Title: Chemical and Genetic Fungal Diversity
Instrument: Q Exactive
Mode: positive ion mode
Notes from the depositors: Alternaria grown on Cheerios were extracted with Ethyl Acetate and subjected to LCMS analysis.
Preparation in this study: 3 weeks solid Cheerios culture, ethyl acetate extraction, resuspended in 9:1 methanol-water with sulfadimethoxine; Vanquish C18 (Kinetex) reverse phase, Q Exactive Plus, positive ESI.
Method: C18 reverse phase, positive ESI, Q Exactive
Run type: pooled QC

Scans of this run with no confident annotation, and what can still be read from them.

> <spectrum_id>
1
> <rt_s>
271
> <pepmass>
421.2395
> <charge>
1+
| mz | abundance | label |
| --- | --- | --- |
| 177.088 | 999 | C7H9N6+ |
| 207.098 | 920 | C8H11N6O+ |
| 283.151 | 476 |  |
| 253.140 | 72 |  |
| 329.192 | 60 | C13H25N6O4+ (loss of C3H8O3) |
| 208.102 | 49 |  |
| 301.161 | 48 | C11H21N6O4+ |
$$$$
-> Likely COCOCN(COC)c1nc(N(COC)COC)nc(N(COC)COC)n1 (C16H32N6O7, [M+H]+). Class: Organonitrogen compounds. Estimated probability 0.76.
Chance of each structure for C16H32N6O7 [M+H]+: COCOCN(COC)c1nc(N(COC)COC)nc(N(COC)COC)n1: 76% | not listed: 24%

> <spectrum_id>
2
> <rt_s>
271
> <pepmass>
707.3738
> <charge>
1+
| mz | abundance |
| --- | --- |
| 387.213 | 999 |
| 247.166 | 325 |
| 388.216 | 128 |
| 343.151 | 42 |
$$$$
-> Candidate ion formulas, none certain: C39H56NaO10+ (94% of fragment height). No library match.

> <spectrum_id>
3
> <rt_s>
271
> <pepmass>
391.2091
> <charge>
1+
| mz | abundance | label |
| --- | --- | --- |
| 177.088 | 999 |  |
| 149.023 | 612 | C8H5O3+ |
| 207.098 | 551 |  |
| 391.210 | 484 | precursor |
| 153.054 | 392 | C8H9O3+ |
| 178.092 | 266 |  |
| 327.195 | 254 | C21H27O3+ (loss of CH2O2 + H2O) |
| 345.205 | 241 | C21H29O4+ (loss of CH2O2) |
| 373.200 | 205 | C22H29O5+ (loss of H2O) |
| 208.102 | 196 |  |
| 283.151 | 179 |  |
| 163.072 | 167 |  |
| 182.044 | 146 |  |
| 323.163 | 140 | C21H23O3+ (loss of CH8O3) |
| 355.189 | 139 | C22H27O4+ (loss of 2 H2O) |
| 341.174 | 137 | C21H25O4+ (loss of CH6O2) |
| 295.169 | 136 | C20H23O2+ (loss of C2H8O4) |
| 135.080 | 129 | C9H11O+ |
| 123.044 | 127 | C7H7O2+ |
| 267.174 | 101 | C19H23O+ |
| 86.060 | 100 |  |
| 167.034 | 92 | C8H7O4+ |
| 71.085 | 88 | C5H11+ |
| 95.085 | 82 | C7H11+ |
| 95.049 | 81 | C6H7O+ |
| 145.101 | 80 | C11H13+ |
| 107.085 | 75 | C8H11+ |
| 201.127 | 72 | C14H17O+ |
| 285.185 | 71 | C19H25O2+ |
| 313.179 | 70 | C20H25O3+ (loss of C2H6O3) |
| 173.132 | 69 | C13H17+ |
| 219.137 | 69 | C14H19O2+ |
| 336.004 | 68 |  |
| 284.153 | 67 |  |
| 133.101 | 66 | C10H13+ |
| 99.080 | 65 | C6H11O+ |
$$$$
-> Best ion formula, uncertain: C22H31O6+. Estimated probability 0.74.

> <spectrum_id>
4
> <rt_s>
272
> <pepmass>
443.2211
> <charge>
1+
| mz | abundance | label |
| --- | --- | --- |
| 443.222 | 999 | precursor |
| 381.184 | 166 | C14H26N6NaO5+ (loss of C2H6O2) |
| 407.257 | 153 |  |
| 425.267 | 136 |  |
| 413.211 | 110 | C15H30N6NaO6+ (loss of CH2O) |
| 177.088 | 91 |  |
| 207.098 | 73 |  |
| 383.200 | 55 | C14H28N6NaO5+ (loss of C2H4O2) |
| 311.199 | 33 |  |
| 283.172 | 33 | C8H23N6O5+ |
| 389.245 | 30 |  |
| 85.065 | 30 | C5H9O+ |
| 265.158 | 27 |  |
| 123.080 | 24 | C8H11O+ |
| 299.175 | 24 |  |
| 351.175 | 23 | C13H24N6NaO4+ (loss of C3H8O3) |
| 408.259 | 22 |  |
| 426.269 | 21 |  |
| 95.049 | 20 | C6H7O+ |
| 95.085 | 20 | C7H11+ |
| 121.065 | 19 | C8H9O+ |
| 113.059 | 17 | C6H9O2+ |
| 107.085 | 17 | C8H11+ |
| 382.187 | 16 |  |
| 281.147 | 16 | C12H22N2NaO4+ |
| 285.184 | 16 |  |
| 295.204 | 14 |  |
| 109.065 | 14 | C7H9O+ |
| 173.096 | 14 | C12H13O+ |
| 81.070 | 14 | C6H9+ |
| 339.195 | 13 |  |
| 179.106 | 13 | C11H15O2+ |
| 267.174 | 13 |  |
| 145.101 | 13 | C11H13+ |
| 97.065 | 13 | C6H9O+ |
| 59.049 | 13 | C3H7O+ |
$$$$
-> Tentatively COCOCN(COC)c1nc(N(COC)COC)nc(N(COC)COC)n1 or a related isomer (C16H32N6O7, [M+Na]+). Estimated probability 0.51.
Chance of each structure for C16H32N6O7 [M+Na]+: COCOCN(COC)c1nc(N(COC)COC)nc(N(COC)COC)n1: 20% | COCN(COC)c1nc(N(COC)COC)nc(N(COC)COCCO)n1 (in silico): 4% | not listed: 76%

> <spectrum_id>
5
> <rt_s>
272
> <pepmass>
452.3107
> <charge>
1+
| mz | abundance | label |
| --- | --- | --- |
| 100.112 | 999 | C6H14N+ |
| 212.128 | 516 | C11H18NO3+ |
| 184.133 | 411 | C10H18NO2+ |
| 70.065 | 242 | C4H8N+ |
| 452.311 | 131 | precursor |
$$$$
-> Ion C24H42N3O5+, likely [M+H]+ of C24H41N3O5; structure open. Class: Peptidomimetics. Estimated probability 0.81.

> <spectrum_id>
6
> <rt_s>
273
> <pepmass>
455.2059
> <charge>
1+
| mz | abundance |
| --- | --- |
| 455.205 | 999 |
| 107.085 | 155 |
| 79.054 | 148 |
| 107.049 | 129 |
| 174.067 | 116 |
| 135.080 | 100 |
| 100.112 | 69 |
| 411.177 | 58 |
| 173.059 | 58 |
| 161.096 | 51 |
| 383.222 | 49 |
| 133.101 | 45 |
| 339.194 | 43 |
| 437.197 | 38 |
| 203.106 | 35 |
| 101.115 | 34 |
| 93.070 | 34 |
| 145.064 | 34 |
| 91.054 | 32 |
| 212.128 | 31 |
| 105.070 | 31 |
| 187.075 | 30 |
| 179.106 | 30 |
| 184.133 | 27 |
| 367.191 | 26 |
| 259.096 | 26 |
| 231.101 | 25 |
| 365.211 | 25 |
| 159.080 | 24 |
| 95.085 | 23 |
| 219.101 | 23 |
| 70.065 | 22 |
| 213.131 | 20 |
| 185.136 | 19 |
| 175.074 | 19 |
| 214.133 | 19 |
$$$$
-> Fragments with one fitting formula: 135.080 C9H11O+, 133.101 C10H13+, 107.085 C8H11+, 107.049 C7H7O+, 105.070 C8H9+, 100.112 C6H14N+, 95.085 C7H11+, 93.070 C7H9+, 91.054 C7H7+, 79.054 C6H7+, 70.065 C4H8N+. Often a marker: 91.054 (benzyl or tropylium); isomers are possible. Candidate ion formulas, none certain: C27H27N4O3+ (91% of fragment height). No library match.

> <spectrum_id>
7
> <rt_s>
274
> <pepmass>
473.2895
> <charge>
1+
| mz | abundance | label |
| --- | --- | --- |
| 59.061 | 999 |  |
| 216.123 | 782 |  |
| 258.169 | 623 |  |
| 123.117 | 515 | C9H15+ |
| 473.291 | 485 | precursor |
| 81.070 | 303 | C6H9+ |
| 437.275 | 266 |  |
| 455.278 | 224 | C28H39O5+ (loss of H2O) |
| 95.085 | 211 | C7H11+ |
| 60.081 | 210 |  |
| 111.080 | 201 | C7H11O+ |
| 71.049 | 187 | C4H7O+ |
| 107.085 | 186 | C8H11+ |
| 173.096 | 173 | C12H13O+ |
| 121.101 | 169 | C9H13+ |
| 159.065 | 168 | C7H11O4+ |
| 101.023 | 163 | C4H5O3+ |
| 259.173 | 160 |  |
| 217.125 | 156 |  |
| 97.065 | 154 | C6H9O+ |
| 69.070 | 138 | C5H9+ |
| 133.101 | 134 | C10H13+ |
| 93.070 | 131 | C7H9+ |
| 109.101 | 130 | C8H13+ |
| 135.117 | 130 | C10H15+ |
| 95.049 | 129 | C6H7O+ |
| 189.091 | 123 | C12H13O2+ |
| 161.096 | 122 | C11H13O+ |
| 102.091 | 112 |  |
| 376.049 | 112 |  |
| 83.085 | 111 | C6H11+ |
| 314.048 | 111 |  |
| 109.065 | 111 | C7H9O+ |
| 203.106 | 111 | C13H15O2+ |
| 147.117 | 106 | C11H15+ |
| 57.070 | 104 | C4H9+ |
$$$$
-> Best ion formula, uncertain: C28H41O6+. This scan alone may not settle the call. Estimated probability 0.82.

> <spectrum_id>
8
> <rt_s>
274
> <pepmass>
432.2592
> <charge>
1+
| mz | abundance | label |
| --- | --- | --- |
| 415.233 | 999 | C22H31N4O4+ (loss of NH3) |
| 312.170 | 839 | C18H22N3O2+ |
| 58.065 | 776 | C3H8N+ |
| 302.149 | 328 | C16H20N3O3+ |
| 199.144 | 322 | C10H19N2O2+ |
| 358.037 | 308 |  |
| 415.058 | 305 |  |
| 171.149 | 261 | C9H19N2O+ |
| 238.154 | 250 | C12H20N3O2+ |
| 256.180 | 227 | C16H22N3+ |
| 217.097 | 216 | C12H13N2O2+ |
| 376.047 | 213 |  |
| 369.053 | 189 |  |
| 330.180 | 182 | C18H24N3O3+ |
| 416.236 | 165 |  |
| 358.212 | 139 | C20H28N3O3+ (loss of C2H6N2O) |
| 189.102 | 136 | C11H13N2O+ |
| 115.086 | 107 | C5H11N2O+ |
| 313.173 | 93 |  |
| 132.081 | 84 | C9H10N+ |
| 210.159 | 75 | C11H20N3O+ |
| 86.096 | 65 | C5H12N+ |
| 387.063 | 57 |  |
| 188.070 | 53 | C11H10NO2+ |
| 327.169 | 51 | C19H23N2O3+ |
| 143.081 | 50 | C6H11N2O2+ |
| 301.154 | 44 | C17H21N2O3+ |
| 284.038 | 40 |  |
$$$$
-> Tentatively Tentoxin, CC(C)CC1NC(=O)C(C)N(C)C(=O)CNC(=O)C(=Cc2ccccc2)N(C)C1=O or a related isomer (C22H30N4O4, [M+NH4]+). Estimated probability 0.66.
Chance of each structure for C22H30N4O4 [M+NH4]+: Tentoxin, CC(C)CC1NC(=O)C(C)N(C)C(=O)CNC(=O)C(=Cc2ccccc2)N(C)C1=O: 66% | not listed: 34%

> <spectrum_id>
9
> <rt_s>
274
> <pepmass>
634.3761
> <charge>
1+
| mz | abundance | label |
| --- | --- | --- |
| 634.376 | 999 | precursor |
| 378.235 | 222 |  |
| 100.112 | 101 | C6H14N+ |
| 559.345 | 78 | C28H48N4NaO6+ (loss of C2H5NO2) |
| 212.128 | 62 | C11H18NO3+ |
| 319.198 | 55 | C16H28N2NaO3+ |
| 474.292 | 42 |  |
| 184.133 | 38 | C10H18NO2+ |
| 520.309 | 34 | C24H43N5NaO6+ |
| 264.168 | 33 | C12H23N3NaO2+ |
| 365.204 | 28 |  |
| 379.239 | 23 |  |
| 430.304 | 18 | C23H41N3NaO3+ |
| 376.220 | 18 | C18H31N3NaO4+ |
| 310.172 | 17 |  |
| 360.225 | 16 | C18H31N3NaO3+ |
| 70.065 | 15 | C4H8N+ |
| 182.117 | 14 | C10H16NO2+ |
| 183.073 | 13 | C6H12N2NaO3+ |
| 560.348 | 13 |  |
| 251.136 | 11 | C11H20N2NaO3+ |
| 426.717 | 10 |  |
| 461.274 | 9 |  |
$$$$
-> Ion C30H53N5NaO8+, likely [M+Na]+ of C30H53N5O8; structure open. Estimated probability 0.83.

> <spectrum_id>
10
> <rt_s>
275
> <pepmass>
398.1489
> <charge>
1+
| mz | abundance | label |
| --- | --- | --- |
| 132.081 | 999 | C9H10N+ |
| 292.107 | 695 | C17H14N3O2+ (piece *C1c2nc3ccccc3c(=O)n2-c2ccccc2C(=O)N1C) |
| 380.138 | 585 | C24H18N3O2+ (loss of H2O) |
| 146.060 | 498 | C9H8NO+ |
| 323.117 | 392 | C22H15N2O+ (loss of C2H5NO2) |
| 91.054 | 390 | C7H7+ benzyl/tropylium |
| 398.149 | 322 | precursor |
| 261.065 | 194 | C16H9N2O2+ |
| 251.081 | 106 | C15H11N2O2+ |
| 381.142 | 105 |  |
| 293.111 | 79 |  |
| 107.049 | 76 | C7H7O+ (piece *C(O)c1ccccc1) |
| 233.070 | 73 | C15H9N2O+ |
| 105.033 | 69 | C7H5O+ benzoyl |
| 324.120 | 54 |  |
| 339.112 | 51 | C22H15N2O2+ (loss of C2H5NO) |
| 249.065 | 49 | C15H9N2O2+ |
| 120.044 | 46 | C7H6NO+ |
| 133.084 | 46 |  |
| 312.170 | 46 |  |
| 161.070 | 43 | C9H9N2O+ |
$$$$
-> Likely benzomalvin E, CN1C(=O)c2ccccc2-n2c(nc3ccccc3c2=O)C1C(O)c1ccccc1 (C24H19N3O3, [M+H]+). Class: Pyrimidodiazepines. Estimated probability 0.72.
Chance of each structure for C24H19N3O3 [M+H]+: benzomalvin E, CN1C(=O)c2ccccc2-n2c(nc3ccccc3c2=O)C1C(O)c1ccccc1: 72% | not listed: 28%

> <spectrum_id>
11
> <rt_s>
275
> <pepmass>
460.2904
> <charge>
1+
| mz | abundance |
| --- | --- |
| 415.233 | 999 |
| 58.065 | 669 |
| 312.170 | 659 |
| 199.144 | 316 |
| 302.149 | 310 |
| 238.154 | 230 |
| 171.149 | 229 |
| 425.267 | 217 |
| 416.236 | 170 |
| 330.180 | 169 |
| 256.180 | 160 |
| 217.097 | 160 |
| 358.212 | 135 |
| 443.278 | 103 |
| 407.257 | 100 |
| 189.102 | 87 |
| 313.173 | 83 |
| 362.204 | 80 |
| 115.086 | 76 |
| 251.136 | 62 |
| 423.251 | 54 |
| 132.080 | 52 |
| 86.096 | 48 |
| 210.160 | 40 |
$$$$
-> Mass differences fit C2H7N to 415.233. Fragments with one fitting formula: 171.149 C9H19N2O+, 132.080 C9H10N+, 115.086 C5H11N2O+, 58.065 C3H8N+. Candidate ion formulas, none certain: C24H38N5O4+ (80% of fragment height). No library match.

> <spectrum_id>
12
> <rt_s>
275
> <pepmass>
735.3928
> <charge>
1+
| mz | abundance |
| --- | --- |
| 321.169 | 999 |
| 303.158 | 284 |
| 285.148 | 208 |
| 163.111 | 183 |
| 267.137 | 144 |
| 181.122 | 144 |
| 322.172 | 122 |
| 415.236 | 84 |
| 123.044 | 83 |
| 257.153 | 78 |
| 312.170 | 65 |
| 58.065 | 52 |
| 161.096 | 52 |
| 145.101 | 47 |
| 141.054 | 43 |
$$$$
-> Fragments with one fitting formula: 163.111 C11H15O+, 123.044 C7H7O2+, 58.065 C3H8N+. Formula: undetermined. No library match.

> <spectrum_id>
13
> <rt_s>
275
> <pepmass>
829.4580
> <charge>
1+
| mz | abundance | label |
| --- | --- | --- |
| 415.234 | 999 |  |
| 58.065 | 878 | C3H8N+ |
| 312.170 | 656 | C18H22N3O2+ |
| 199.144 | 382 | C10H19N2O2+ |
| 171.149 | 354 | C9H19N2O+ |
| 302.149 | 273 | C16H20N3O3+ |
| 217.097 | 213 | C12H13N2O2+ |
| 330.180 | 199 | C18H24N3O3+ |
| 358.212 | 176 | C20H28N3O3+ |
| 238.154 | 154 | C12H20N3O2+ |
| 416.237 | 142 |  |
| 256.180 | 139 | C16H22N3+ |
| 189.102 | 128 | C11H13N2O+ |
| 313.173 | 64 |  |
| 132.080 | 61 | C9H10N+ |
| 86.096 | 59 | C5H12N+ |
| 115.086 | 49 | C5H11N2O+ |
| 437.214 | 43 | C19H29N6O6+ |
| 301.154 | 43 | C17H21N2O3+ |
$$$$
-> Best ion formula, uncertain: C44H61N8O8+. Estimated probability 0.81.

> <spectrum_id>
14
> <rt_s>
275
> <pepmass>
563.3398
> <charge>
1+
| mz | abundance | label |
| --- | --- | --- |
| 460.277 | 999 | C23H39N3NaO5+ |
| 365.204 | 962 |  |
| 563.340 | 703 | precursor |
| 478.288 | 316 | C23H41N3NaO6+ (loss of C4H7NO) |
| 252.120 | 172 | C11H19NNaO4+ |
| 416.287 | 140 | C22H39N3NaO3+ |
| 362.204 | 114 | C17H29N3NaO4+ |
| 461.280 | 111 |  |
| 251.136 | 102 | C11H20N2NaO3+ |
| 86.096 | 80 | C5H12N+ |
| 366.207 | 79 |  |
| 212.128 | 70 | C11H18NO3+ |
| 474.293 | 69 | C24H41N3NaO5+ (loss of C3H7NO2) |
| 319.198 | 48 | C16H28N2NaO3+ |
| 234.110 | 46 | C11H17NNaO3+ |
| 100.112 | 40 | C6H14N+ |
$$$$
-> Ion C27H48N4NaO7+, likely [M+Na]+ of C27H48N4O7; structure open. Estimated probability 0.81.

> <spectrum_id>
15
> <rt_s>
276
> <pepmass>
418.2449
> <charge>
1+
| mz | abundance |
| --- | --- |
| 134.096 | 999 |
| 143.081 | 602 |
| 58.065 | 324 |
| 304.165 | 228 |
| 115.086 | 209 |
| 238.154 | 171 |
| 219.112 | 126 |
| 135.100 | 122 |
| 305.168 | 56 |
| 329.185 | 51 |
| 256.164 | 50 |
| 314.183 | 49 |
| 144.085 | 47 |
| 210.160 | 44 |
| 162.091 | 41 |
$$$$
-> Fragments with one fitting formula: 143.081 C6H11N2O2+, 134.096 C9H12N+, 115.086 C5H11N2O+, 58.065 C3H8N+. Formula: undetermined. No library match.

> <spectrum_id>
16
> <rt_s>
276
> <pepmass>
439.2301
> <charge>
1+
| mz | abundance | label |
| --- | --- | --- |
| 439.230 | 999 | precursor |
| 86.096 | 210 | C5H12N+ |
| 212.128 | 136 | C11H18NO3+ |
| 184.133 | 97 | C10H18NO2+ |
| 70.065 | 56 | C4H8N+ |
| 403.209 | 41 |  |
| 306.141 | 28 | C13H21N3NaO4+ |
| 100.112 | 27 | C6H14N+ |
| 213.131 | 18 |  |
| 411.235 | 17 | C21H32N4NaO3+ (loss of CO) |
| 87.099 | 12 |  |
| 185.136 | 11 |  |
| 325.211 | 11 | C17H29N2O4+ |
| 421.220 | 10 | C22H30N4NaO3+ (loss of H2O) |
| 382.172 | 9 | C19H25N3NaO4+ (loss of C3H7N) |
$$$$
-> Best ion formula, uncertain: C22H32N4NaO4+. Estimated probability 0.51.
